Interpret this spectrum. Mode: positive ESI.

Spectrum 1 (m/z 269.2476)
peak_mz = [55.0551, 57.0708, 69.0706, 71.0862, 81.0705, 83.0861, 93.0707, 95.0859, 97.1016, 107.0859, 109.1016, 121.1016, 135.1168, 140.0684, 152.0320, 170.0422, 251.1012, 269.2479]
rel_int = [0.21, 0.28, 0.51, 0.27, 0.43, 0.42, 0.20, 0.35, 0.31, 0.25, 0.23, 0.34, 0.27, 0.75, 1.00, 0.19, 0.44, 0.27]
ann = ["C4H7+", "C4H9+", "C5H9+", "C5H11+", "C6H9+", "C6H11+", "C7H9+", "C7H11+", "C7H13+", "C8H11+", "C8H13+", "C9H13+", "C10H15+", "", "", "", "", "C17H33O2+ precursor"]
The ion is C17H33O2+. Confidence 0.99. RT 1.3 min.

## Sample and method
Source given for the study: environmental samples
This injection: method: laboratory 7; extract: PPL solid-phase extraction; material: algae extract
Data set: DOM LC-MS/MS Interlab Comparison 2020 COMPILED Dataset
